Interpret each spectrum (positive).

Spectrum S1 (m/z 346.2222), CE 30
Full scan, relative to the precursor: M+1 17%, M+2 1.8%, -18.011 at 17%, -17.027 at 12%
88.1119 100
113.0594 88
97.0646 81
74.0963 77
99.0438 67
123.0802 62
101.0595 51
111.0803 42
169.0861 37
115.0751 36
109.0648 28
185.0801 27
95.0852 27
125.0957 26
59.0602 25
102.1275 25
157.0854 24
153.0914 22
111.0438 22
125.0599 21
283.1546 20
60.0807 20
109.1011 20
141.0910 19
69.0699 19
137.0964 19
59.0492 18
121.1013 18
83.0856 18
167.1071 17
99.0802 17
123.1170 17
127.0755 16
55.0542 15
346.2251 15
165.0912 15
Tentative composition C17H32NO6+. A better scan would help confirm this. Estimated probability 0.89. RT = 29.6 min.
Peaks: 55.0542 C4H7+ | 59.0492 C3H7O+ | 60.0807 C3H10N+ | 69.0699 C5H9+ | 74.0963 C4H12N+ | 83.0856 C6H11+ | 88.1119 C5H14N+ | 95.0852 C7H11+ | 97.0646 C6H9O+ | 99.0438 C5H7O2+ | 99.0802 C6H11O+ | 101.0595 C5H9O2+ | 102.1275 C6H16N+ | 109.0648 C7H9O+ | 109.1011 C8H13+ | 111.0438 C6H7O2+ | 111.0803 C7H11O+ | 113.0594 C6H9O2+ | 115.0751 C6H11O2+ | 121.1013 C9H13+ | 123.0802 C8H11O+ | 123.1170 C9H15+ | 125.0599 C7H9O2+ | 125.0957 C8H13O+ | 127.0755 C7H11O2+ | 137.0964 C9H13O+ | 141.0910 C8H13O2+ | 153.0914 C9H13O2+ | 157.0854 C8H13O3+ | 165.0912 C10H13O2+ | 167.1071 C10H15O2+ | 169.0861 C9H13O3+ | 185.0801 C9H13O4+ | 346.2251 C17H32NO6+ (precursor)

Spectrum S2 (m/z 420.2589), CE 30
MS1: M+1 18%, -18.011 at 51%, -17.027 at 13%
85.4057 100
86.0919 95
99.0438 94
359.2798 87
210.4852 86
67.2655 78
The ion is C20H38NO8+. A better scan would help confirm this. Some main peaks are unassigned, so the spectrum may be mixed. RT = 29.6 min

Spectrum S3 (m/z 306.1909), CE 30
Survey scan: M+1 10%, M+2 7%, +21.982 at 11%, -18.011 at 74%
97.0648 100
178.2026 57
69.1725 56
Tentative composition C14H28NO6+. A better scan would help confirm this. Some main peaks are unassigned, so the spectrum may be mixed. RT = 29.6 min

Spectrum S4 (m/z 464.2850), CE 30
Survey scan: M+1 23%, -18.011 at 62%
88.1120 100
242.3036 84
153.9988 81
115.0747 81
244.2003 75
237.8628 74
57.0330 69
Tentative composition C22H42NO9+. Another ion of the same compound would help confirm this. Estimated probability 0.56. RT = 29.6 min.
Peaks: 57.0330 C3H5O+ | 88.1120 C5H14N+ | 115.0747 C6H11O2+ | 153.9988 C2H4NO7+

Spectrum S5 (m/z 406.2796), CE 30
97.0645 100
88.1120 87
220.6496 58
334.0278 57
Tentative composition C20H40NO7+. A better scan would help confirm this. Estimated probability 0.71. The spectrum may be mixed. RT = 29.6 min.
Peaks: 88.1120 C5H14N+ | 97.0645 C6H9O+

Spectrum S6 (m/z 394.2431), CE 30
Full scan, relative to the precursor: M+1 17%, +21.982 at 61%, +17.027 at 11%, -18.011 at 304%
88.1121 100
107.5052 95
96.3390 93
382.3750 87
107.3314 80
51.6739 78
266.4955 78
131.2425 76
Tentative composition C18H36NO8+. Another ion of the same compound would help confirm this. Some main peaks are unassigned, so the spectrum may be mixed. RT = 29.6 min

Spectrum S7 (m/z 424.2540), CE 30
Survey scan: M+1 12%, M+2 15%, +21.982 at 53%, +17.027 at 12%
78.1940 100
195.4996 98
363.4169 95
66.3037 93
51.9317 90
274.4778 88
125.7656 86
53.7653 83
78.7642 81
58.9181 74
Tentative composition C19H38NO9+. Another ion of the same compound would help confirm this. Some main peaks are unassigned, so the spectrum may be mixed. RT = 29.6 min

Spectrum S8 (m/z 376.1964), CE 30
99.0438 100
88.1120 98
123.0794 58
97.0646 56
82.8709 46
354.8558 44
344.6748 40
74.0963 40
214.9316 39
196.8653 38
Tentative composition C17H30NO8+. A better scan would help confirm this. Estimated probability 0.84. The spectrum may be mixed. RT = 29.6 min.
Peaks: 97.0646 C6H9O+ | 99.0438 C5H7O2+ | 123.0794 C8H11O+

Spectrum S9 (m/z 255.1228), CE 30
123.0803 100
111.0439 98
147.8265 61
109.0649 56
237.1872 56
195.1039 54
Tentative composition C13H19O5+. A better scan would help confirm this. Estimated probability 0.77. The spectrum may be mixed. RT = 29.6 min.
Peaks: 109.0649 C7H9O+ | 111.0439 C6H7O2+ | 123.0803 C8H11O+

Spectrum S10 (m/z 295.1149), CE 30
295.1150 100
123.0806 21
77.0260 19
Likely formula C13H20O6 ([M+Na]+, ion C13H20NaO6+). Another ion of the same compound would help confirm this. Estimated probability 0.86. The spectrum may be mixed. RT = 29.6 min.
Peaks: 123.0806 C8H11O+ | 295.1150 C13H20NaO6+ (precursor)

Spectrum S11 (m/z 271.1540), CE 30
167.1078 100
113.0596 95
The ion is C14H23O5+. Another ion of the same compound would help confirm this. The spectrum may be mixed. RT = 29.6 min

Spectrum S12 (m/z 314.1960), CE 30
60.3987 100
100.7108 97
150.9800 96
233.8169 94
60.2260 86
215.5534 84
Tentative composition C16H28NO5+. Another ion of the same compound would help confirm this. Some main peaks are unassigned, so the spectrum may be mixed. The spectrum may be mixed. RT = 29.6 min

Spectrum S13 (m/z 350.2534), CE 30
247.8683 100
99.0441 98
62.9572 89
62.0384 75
The ion is C17H36NO6+. A better scan would help confirm this. Some main peaks are unassigned, so the spectrum may be mixed. The spectrum may be mixed. RT = 29.6 min

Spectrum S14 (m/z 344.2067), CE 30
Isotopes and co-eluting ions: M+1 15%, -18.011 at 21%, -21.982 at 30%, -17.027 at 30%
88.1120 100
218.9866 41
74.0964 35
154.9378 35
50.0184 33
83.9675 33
Tentative composition C17H30NO6+. A better scan would help confirm this. Some main peaks are unassigned, so the spectrum may be mixed. RT = 29.6 min

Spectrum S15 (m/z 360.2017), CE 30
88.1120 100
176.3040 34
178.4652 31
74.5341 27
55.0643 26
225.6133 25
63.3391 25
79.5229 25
Tentative composition C17H30NO7+. A better scan would help confirm this. Some main peaks are unassigned, so the spectrum may be mixed. The spectrum may be mixed. RT = 29.6 min

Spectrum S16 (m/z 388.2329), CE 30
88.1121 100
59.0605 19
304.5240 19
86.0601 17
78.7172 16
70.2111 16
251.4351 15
Tentative composition C19H34NO7+. A better scan would help confirm this. Estimated probability 0.86. The spectrum may be mixed. RT = 29.6 min.
Peaks: 86.0601 C4H8NO+ | 88.1121 C5H14N+

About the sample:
MS platform: Thermo Orbitrap ID-X Tribrid
Sample metadata: method: positive mode lipidomics, C18; run type: pooled QC; material: Worms; chromatography: Reversed phase; Thermo Accucore Vanquish C18+ UHPLC (100 x 2.1mm, 1.5um)
Project: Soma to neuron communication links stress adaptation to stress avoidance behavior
